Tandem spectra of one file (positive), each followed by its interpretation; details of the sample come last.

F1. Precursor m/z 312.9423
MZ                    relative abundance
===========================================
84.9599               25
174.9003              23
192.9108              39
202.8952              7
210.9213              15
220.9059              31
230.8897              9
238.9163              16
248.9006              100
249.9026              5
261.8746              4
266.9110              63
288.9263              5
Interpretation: Reads as inorganic or metal-containing ion. Observed at 6.5 min.

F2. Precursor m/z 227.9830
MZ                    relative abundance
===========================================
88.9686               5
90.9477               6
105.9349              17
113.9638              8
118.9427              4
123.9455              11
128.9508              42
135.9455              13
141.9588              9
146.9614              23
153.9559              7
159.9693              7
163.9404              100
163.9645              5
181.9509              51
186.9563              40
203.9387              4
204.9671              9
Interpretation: Reads as inorganic or metal-containing ion. Observed at 6.6 min.

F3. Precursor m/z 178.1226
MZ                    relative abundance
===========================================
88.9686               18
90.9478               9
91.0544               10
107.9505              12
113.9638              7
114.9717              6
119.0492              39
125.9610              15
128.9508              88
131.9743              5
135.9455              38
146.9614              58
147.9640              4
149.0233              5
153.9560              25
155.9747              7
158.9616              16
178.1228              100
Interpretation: The ion is C11H16NO+. This scan alone may not settle the call. Some main peaks are unassigned, so the spectrum may be mixed. Observed at 6.6 min.

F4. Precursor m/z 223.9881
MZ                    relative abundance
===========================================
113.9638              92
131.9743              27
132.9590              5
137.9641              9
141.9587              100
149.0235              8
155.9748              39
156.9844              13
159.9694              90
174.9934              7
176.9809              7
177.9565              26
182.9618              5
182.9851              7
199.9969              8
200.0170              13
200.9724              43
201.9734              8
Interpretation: Reads as inorganic or metal-containing ion. Observed at 6.7 min.

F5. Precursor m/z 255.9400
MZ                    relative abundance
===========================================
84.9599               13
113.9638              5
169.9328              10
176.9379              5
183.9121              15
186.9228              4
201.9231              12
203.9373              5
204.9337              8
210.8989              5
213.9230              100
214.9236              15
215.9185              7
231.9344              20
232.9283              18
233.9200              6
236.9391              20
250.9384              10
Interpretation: Reads as inorganic or metal-containing ion. Observed at 6.7 min.

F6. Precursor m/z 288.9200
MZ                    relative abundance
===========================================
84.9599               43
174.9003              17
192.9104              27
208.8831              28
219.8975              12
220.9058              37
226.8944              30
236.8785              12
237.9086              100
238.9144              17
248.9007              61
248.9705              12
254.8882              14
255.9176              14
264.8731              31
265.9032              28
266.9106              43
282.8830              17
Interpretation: Reads as inorganic or metal-containing ion. Observed at 6.7 min.

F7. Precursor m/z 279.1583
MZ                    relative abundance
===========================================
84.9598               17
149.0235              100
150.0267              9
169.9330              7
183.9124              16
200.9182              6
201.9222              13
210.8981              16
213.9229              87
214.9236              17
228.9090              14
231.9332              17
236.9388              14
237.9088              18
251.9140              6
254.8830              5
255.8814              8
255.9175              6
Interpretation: Ion C16H23O4+, likely [M+H]+ of C16H22O4; structure open. Some main peaks are unassigned, so the spectrum may be mixed. Observed at 6.8 min.

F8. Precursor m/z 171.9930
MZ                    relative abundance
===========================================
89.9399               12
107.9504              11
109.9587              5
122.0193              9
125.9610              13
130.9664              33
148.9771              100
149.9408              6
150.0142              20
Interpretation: Reads as inorganic or metal-containing ion. Observed at 6.9 min.

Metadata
Instrument: Q Exactive
Run type: blank
Study: ONR RatStudy
